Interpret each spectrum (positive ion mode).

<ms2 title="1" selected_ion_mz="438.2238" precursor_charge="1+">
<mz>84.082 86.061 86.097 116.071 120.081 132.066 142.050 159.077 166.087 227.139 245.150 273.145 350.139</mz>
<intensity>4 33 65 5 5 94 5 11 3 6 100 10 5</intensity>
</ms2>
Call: Ion formula probably C21H32N3O7+. This ion alone may not settle the call. Estimated probability 0.61. Elutes at 4.1 min.
Fragment ions: 273.145 C12H21N2O5+; 245.150 C11H21N2O4+; 227.139 C11H19N2O3+; 159.077 C6H11N2O3+; 142.050 C6H8NO3+; 132.066 C5H10NO3+; 120.081 C8H10N+; 116.071 C5H10NO2+; 86.097 C5H12N+; 86.061 C4H8NO+

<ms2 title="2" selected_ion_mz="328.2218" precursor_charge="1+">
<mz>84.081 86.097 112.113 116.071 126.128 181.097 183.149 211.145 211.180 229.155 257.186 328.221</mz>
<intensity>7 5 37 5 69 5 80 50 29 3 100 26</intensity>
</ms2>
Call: Fragments with one fitting formula: 126.128 C8H16N+, 112.113 C7H14N+, 86.097 C5H12N+, 84.081 C5H10N+. Formula: undetermined. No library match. Elutes at 4.1 min.

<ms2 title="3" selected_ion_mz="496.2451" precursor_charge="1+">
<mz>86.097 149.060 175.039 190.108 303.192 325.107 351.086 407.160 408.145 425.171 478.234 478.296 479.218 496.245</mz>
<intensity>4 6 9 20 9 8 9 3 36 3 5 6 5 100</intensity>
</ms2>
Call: C27H34N3O6+; most likely C27H33N3O6 as [M+H]+. No structure assigned. A better scan would help confirm this. Estimated probability 0.88. Elutes at 4.1 min.
Fragment ions: 496.245 precursor; 479.218 C27H31N2O6+ loss of NH3; 478.234 C27H32N3O5+ loss of H2O; 425.171 C23H25N2O6+ loss of C4H9N; 408.145 C23H22NO6+ loss of C4H12N2; 407.160 C23H23N2O5+ loss of C4H11NO; 351.086 C20H15O6+; 325.107 C19H17O5+; 303.192 C14H27N2O5+; 190.108 C8H16NO4+; 175.039 C10H7O3+; 149.060 C9H9O2+; 86.097 C5H12N+
Chance of each structure for C27H33N3O6 [M+H]+: 0.06 COc1ccc2cc1Oc1cc(cc(OC)c1O)C=CC(=O)NCCCCNCCCNC(=O)C=C2; 0.04 COc1cc2ccc1Oc1cc(cc(OC)c1O)C=CC(=O)NCCCCNCCCNC(=O)C=C2 (in silico); 0.03 COc1c2ccc(c1OC)Oc1cc(ccc1O)C=CC(=O)NCCCNCCCCNC(=O)C=C2; 0.87 not listed

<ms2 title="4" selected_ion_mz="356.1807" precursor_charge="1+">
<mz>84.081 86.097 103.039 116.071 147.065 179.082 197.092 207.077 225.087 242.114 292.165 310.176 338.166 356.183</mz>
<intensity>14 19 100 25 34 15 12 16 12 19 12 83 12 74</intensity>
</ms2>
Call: Ion formula probably C16H26N3O6+. Estimated probability 0.78. Elutes at 4.1 min.
Fragment ions: 356.183 precursor; 310.176 C15H24N3O4+ loss of CH2O2; 292.165 C15H22N3O3+ loss of CH2O2 + H2O; 242.114 C10H16N3O4+; 225.087 C10H13N2O4+; 207.077 C10H11N2O3+; 197.092 C9H13N2O3+; 179.082 C9H11N2O2+; 147.065 C6H11O4+; 116.071 C5H10NO2+; 103.039 C4H7O3+; 86.097 C5H12N+; 84.081 C5H10N+

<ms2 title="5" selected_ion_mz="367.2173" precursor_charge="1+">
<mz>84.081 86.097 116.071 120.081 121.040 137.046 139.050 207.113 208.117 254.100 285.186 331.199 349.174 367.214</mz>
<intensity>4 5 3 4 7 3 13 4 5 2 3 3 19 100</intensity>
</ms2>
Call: Fragments with one fitting formula: 139.050 C6H7N2O2+, 137.046 C5H5N4O+, 120.081 C8H10N+, 116.071 C5H10NO2+, 86.097 C5H12N+, 84.081 C5H10N+. Formula: undetermined. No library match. Elutes at 4.1 min.

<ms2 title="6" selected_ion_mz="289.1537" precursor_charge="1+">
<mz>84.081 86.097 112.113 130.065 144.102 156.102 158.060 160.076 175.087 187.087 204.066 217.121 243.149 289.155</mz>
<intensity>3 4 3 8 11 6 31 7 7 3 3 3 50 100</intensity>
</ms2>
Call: C16H21N2O3+; most likely C16H20N2O3 as [M+H]+. No structure assigned. Likely class: Carboxylic acids and derivatives. Estimated probability 0.80. Elutes at 4.1 min.
Fragment ions: 289.155 precursor; 243.149 C15H19N2O+ loss of CH2O2; 204.066 C11H10NO3+ loss of C5H11N; 187.087 C11H11N2O+; 175.087 C10H11N2O+; 160.076 C10H10NO+; 158.060 C10H8NO+; 156.102 C8H14NO2+; 144.102 C7H14NO2+; 130.065 C9H8N+; 112.113 C7H14N+; 86.097 C5H12N+; 84.081 C5H10N+

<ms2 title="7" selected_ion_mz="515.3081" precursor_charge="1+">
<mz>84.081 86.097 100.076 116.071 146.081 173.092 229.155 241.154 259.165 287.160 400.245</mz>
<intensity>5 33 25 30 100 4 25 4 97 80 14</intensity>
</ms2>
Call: Fragments with one fitting formula: 146.081 C6H12NO3+, 116.071 C5H10NO2+, 100.076 C5H10NO+, 86.097 C5H12N+. Candidate ion formulas, none certain: C24H43N4O8+ (97% of fragment height). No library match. Elutes at 4.1 min.

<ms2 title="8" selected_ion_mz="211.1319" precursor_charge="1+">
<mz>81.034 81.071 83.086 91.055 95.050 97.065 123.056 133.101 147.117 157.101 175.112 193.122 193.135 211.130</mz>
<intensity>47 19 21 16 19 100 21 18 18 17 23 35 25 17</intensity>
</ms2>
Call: Precursor loses H2O to 193.122, 2 H2O to 175.112, 3 H2O to 157.101, CH2O2 + H2O to 147.117. Fragments with one fitting formula: 147.117 C11H15+, 133.101 C10H13+, 97.065 C6H9O+, 95.050 C6H7O+, 91.055 C7H7+, 83.086 C6H11+, 81.071 C6H9+, 81.034 C5H5O+. Formula: undetermined. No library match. Elutes at 4.1 min.

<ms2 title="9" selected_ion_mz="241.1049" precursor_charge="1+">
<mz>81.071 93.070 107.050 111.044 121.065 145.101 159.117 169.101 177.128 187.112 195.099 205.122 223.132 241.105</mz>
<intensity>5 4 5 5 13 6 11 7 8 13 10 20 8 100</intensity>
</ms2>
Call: Ion formula probably C10H18NaO5+. This ion alone may not settle the call. Elutes at 4.1 min.

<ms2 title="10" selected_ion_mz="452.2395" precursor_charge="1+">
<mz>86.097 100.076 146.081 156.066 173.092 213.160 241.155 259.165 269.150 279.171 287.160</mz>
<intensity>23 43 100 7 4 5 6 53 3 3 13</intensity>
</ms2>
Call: C22H34N3O7+; most likely C22H33N3O7 as [M+H]+. No structure assigned. Likely class: Carboxylic acids and derivatives. Estimated probability 0.90. Elutes at 4.1 min.
Fragment ions: 287.160 C13H23N2O5+; 259.165 C12H23N2O4+; 241.155 C12H21N2O3+; 213.160 C11H21N2O2+; 156.066 C7H10NO3+; 146.081 C6H12NO3+; 100.076 C5H10NO+; 86.097 C5H12N+

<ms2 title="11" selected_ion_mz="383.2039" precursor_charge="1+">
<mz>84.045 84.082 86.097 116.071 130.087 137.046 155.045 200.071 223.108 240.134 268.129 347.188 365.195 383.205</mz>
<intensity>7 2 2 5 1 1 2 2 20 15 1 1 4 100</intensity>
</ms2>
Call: Precursor loses H2O to 365.195. Candidate ion formulas, none certain: C16H27N6O5+ (94% of fragment height). The first would be C16H26N6O5 as [M+H]+. Assuming C16H27N6O5+: assigned ions: 365.195 C16H25N6O4+, 268.129 C12H18N3O4+, 240.134 C11H18N3O3+, 223.108 C11H15N2O3+, 200.071 C12H10NO2+, 155.045 C6H7N2O3+, 116.071 C5H10NO2+, 86.097 C5H12N+, 84.082 C5H10N+, 84.045 C4H6NO+. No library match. Elutes at 4.2 min.

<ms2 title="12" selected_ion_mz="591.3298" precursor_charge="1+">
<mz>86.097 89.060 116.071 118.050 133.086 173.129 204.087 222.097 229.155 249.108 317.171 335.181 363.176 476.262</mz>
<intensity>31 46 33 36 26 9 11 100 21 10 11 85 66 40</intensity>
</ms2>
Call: Fragments with one fitting formula: 173.129 C8H17N2O2+, 133.086 C6H13O3+, 118.050 C4H8NO3+, 116.071 C5H10NO2+, 89.060 C4H9O2+, 86.097 C5H12N+. Formula: undetermined. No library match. Elutes at 4.2 min.

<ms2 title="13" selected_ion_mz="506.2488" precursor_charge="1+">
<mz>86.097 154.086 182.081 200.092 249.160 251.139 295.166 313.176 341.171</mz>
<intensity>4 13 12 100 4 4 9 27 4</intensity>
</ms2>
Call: Ion formula probably C25H36N3O8+. A better scan would help confirm this. Estimated probability 0.72. Elutes at 4.2 min.
Fragment ions: 341.171 C16H25N2O6+; 313.176 C15H25N2O5+; 295.166 C15H23N2O4+; 249.160 C14H21N2O2+; 200.092 C9H14NO4+; 182.081 C9H12NO3+; 154.086 C8H12NO2+; 86.097 C5H12N+

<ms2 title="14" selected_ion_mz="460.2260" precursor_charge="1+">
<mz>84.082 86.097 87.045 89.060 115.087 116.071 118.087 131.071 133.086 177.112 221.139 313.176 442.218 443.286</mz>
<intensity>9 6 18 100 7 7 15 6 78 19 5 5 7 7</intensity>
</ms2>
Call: Fragments with one fitting formula: 133.086 C6H13O3+, 131.071 C6H11O3+, 118.087 C5H12NO2+, 116.071 C5H10NO2+, 115.087 C5H11N2O+, 89.060 C4H9O2+, 87.045 C4H7O2+, 86.097 C5H12N+, 84.082 C5H10N+. Formula: undetermined. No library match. Elutes at 4.2 min.

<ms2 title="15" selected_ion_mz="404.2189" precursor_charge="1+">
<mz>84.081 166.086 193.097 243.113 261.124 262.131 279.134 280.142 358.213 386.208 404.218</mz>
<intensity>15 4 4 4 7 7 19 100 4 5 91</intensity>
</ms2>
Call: Candidate ion formulas, none certain: C21H30N3O5+ (98% of fragment height). The first would be C21H29N3O5 as [M+H]+. Assuming C21H30N3O5+: fragments: 386.208 C21H28N3O4+, 358.213 C20H28N3O3+, 279.134 C14H19N2O4+, 261.124 C14H17N2O3+, 84.081 C5H10N+. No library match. Elutes at 4.2 min.

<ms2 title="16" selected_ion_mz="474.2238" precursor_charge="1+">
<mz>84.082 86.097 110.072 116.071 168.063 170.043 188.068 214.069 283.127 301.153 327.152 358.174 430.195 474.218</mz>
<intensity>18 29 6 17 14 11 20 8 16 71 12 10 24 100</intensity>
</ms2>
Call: Fragments with one fitting formula: 116.071 C5H10NO2+, 110.072 C5H8N3+, 86.097 C5H12N+, 84.082 C5H10N+. Formula: undetermined. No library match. Elutes at 4.2 min.

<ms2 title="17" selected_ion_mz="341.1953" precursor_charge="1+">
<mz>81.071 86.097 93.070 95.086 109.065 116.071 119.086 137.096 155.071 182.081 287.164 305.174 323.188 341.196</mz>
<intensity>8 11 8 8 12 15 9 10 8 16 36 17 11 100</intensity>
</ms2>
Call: Precursor loses 2 H2O to 305.174, 3 H2O to 287.164. Fragments with one fitting formula: 155.071 C8H11O3+, 137.096 C9H13O+, 119.086 C9H11+, 116.071 C5H10NO2+, 109.065 C7H9O+, 95.086 C7H11+, 93.070 C7H9+, 86.097 C5H12N+, 81.071 C6H9+. Formula: undetermined. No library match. Elutes at 4.2 min.

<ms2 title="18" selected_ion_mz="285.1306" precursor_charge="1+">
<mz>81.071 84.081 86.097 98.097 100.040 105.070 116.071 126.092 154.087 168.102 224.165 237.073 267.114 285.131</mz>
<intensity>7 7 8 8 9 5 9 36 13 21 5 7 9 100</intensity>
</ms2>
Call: Fragments with one fitting formula: 154.087 C8H12NO2+, 126.092 C7H12NO+, 116.071 C5H10NO2+, 105.070 C8H9+, 84.081 C5H10N+, 81.071 C6H9+. Formula: undetermined. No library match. Elutes at 4.2 min.

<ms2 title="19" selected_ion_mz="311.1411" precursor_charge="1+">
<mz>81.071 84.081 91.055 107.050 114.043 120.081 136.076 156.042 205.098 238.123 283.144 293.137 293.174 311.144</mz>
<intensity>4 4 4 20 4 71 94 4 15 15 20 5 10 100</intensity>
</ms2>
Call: Fragments with one fitting formula: 136.076 C8H10NO+, 120.081 C8H10N+, 107.050 C7H7O+. Formula: undetermined. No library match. Elutes at 4.2 min.

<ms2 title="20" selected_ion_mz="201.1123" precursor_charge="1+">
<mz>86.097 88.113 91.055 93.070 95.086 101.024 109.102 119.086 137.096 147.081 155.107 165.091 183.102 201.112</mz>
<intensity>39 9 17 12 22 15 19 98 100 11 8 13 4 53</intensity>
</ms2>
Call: Precursor loses 2 H2O to 165.091, 3 H2O to 147.081, CH2O2 + H2O to 137.096. Fragments with one fitting formula: 137.096 C9H13O+, 109.102 C8H13+, 101.024 C4H5O3+, 95.086 C7H11+, 93.070 C7H9+. Formula: undetermined. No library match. Elutes at 4.2 min.

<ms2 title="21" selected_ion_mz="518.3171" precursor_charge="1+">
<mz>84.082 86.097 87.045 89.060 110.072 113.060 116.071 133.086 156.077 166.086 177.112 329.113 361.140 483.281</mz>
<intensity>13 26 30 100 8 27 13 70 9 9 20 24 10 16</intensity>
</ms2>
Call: Ion formula probably C22H48NO12+. Estimated probability 0.86. Elutes at 4.2 min.
Fragment ions: 483.281 C22H43O11+ loss of H2O + NH3; 177.112 C8H17O4+; 166.086 C9H12NO2+; 133.086 C6H13O3+; 113.060 C6H9O2+; 89.060 C4H9O2+; 87.045 C4H7O2+

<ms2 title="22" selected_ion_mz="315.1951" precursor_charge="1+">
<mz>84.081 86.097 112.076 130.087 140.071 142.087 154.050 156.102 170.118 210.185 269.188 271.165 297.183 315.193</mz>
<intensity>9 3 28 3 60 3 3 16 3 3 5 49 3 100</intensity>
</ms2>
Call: Fragments with one fitting formula: 112.076 C6H10NO+, 84.081 C5H10N+. Formula: undetermined. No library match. Elutes at 4.2 min.

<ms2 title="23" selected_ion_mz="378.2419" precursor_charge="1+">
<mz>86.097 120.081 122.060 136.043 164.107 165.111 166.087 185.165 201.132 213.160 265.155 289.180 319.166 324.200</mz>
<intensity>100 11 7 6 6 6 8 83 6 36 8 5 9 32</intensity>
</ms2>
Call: Candidate ion formulas, none certain: C17H36N3O4S+ (72% of fragment height). The first would be C17H35N3O4S as [M+H]+. Assuming C17H36N3O4S+: peaks explained: 213.160 C11H21N2O2+, 201.132 C11H21OS+, 185.165 C10H21N2O+, 166.087 C9H12NO2+, 164.107 C10H14NO+, 136.043 C4H10NO2S+, 122.060 C7H8NO+, 120.081 C8H10N+, 86.097 C5H12N+. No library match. Elutes at 4.3 min.

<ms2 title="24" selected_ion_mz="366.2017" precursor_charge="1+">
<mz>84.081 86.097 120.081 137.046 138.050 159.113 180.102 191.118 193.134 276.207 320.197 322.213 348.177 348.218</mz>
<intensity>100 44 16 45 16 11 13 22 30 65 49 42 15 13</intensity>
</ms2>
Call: Precursor loses CO2 to 322.213, CH2O2 to 320.197. Fragments with one fitting formula: 137.046 C5H5N4O+, 120.081 C8H10N+, 86.097 C5H12N+, 84.081 C5H10N+. Candidate ion formulas, none certain: C18H28N3O5+ (78% of fragment height). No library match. Elutes at 4.3 min.

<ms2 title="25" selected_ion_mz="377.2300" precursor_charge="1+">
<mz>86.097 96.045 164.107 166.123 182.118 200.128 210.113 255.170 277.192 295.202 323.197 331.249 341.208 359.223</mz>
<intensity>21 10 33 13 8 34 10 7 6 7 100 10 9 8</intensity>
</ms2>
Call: C17H33N2O7+; most likely C17H32N2O7 as [M+H]+. No structure assigned. Estimated probability 0.87. Elutes at 4.3 min.
Fragment ions: 341.208 C17H29N2O5+ loss of 2 H2O; 323.197 C17H27N2O4+ loss of 3 H2O; 295.202 C16H27N2O3+ loss of CH6O4; 277.192 C16H25N2O2+; 255.170 C13H23N2O3+; 200.128 C10H18NO3+; 182.118 C10H16NO2+; 166.123 C10H16NO+; 164.107 C10H14NO+; 96.045 C5H6NO+; 86.097 C5H12N+

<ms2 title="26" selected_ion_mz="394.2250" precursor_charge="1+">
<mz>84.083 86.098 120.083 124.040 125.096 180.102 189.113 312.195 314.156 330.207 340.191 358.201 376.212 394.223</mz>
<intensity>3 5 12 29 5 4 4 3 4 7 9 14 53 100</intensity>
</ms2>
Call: Ion formula probably C21H32NO6+. Estimated probability 0.79. Elutes at 4.3 min.
Fragment ions: 394.223 precursor; 376.212 C21H30NO5+ loss of H2O; 358.201 C21H28NO4+ loss of 2 H2O; 340.191 C21H26NO3+ loss of 3 H2O; 330.207 C20H28NO3+ loss of CH2O2 + H2O; 189.113 C9H17O4+; 180.102 C10H14NO2+; 125.096 C8H13O+; 124.040 C6H6NO2+

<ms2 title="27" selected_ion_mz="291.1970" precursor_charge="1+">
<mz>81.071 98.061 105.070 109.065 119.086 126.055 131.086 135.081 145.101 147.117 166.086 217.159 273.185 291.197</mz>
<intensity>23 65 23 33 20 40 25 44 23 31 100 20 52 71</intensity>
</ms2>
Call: Fragments with one fitting formula: 147.117 C11H15+, 145.101 C11H13+, 135.081 C9H11O+, 131.086 C10H11+, 119.086 C9H11+, 109.065 C7H9O+, 105.070 C8H9+, 98.061 C5H8NO+, 81.071 C6H9+. Formula: undetermined. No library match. Elutes at 4.3 min.

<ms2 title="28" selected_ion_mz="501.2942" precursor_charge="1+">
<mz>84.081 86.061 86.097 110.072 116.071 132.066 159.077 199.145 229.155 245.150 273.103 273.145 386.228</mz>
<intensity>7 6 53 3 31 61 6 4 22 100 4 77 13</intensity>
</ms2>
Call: Ion formula probably C23H41N4O8+. Estimated probability 0.73. Elutes at 4.3 min.
Fragment ions: 386.228 C18H32N3O6+; 273.145 C12H21N2O5+; 245.150 C11H21N2O4+; 229.155 C11H21N2O3+; 159.077 C6H11N2O3+; 132.066 C5H10NO3+; 116.071 C5H10NO2+; 86.097 C5H12N+; 86.061 C4H8NO+; 84.081 C5H10N+

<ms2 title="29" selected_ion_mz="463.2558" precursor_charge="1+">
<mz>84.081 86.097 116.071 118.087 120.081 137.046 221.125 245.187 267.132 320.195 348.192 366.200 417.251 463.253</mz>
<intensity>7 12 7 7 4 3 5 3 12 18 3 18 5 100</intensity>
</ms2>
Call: Precursor loses CH2O2 to 417.251. Fragments with one fitting formula: 137.046 C5H5N4O+, 120.081 C8H10N+, 118.087 C5H12NO2+, 116.071 C5H10NO2+, 86.097 C5H12N+, 84.081 C5H10N+. Formula: undetermined. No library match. Elutes at 4.3 min.

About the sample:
Organism: Mus musculus
Acquired on: Q Exactive
Study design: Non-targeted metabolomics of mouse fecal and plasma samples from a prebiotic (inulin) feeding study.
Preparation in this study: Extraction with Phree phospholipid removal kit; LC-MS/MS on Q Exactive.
Material: feces
Treatment: inulin prebiotic
Extract: Phree phospholipid removal kit
Project: Plasma and Fecal Samples
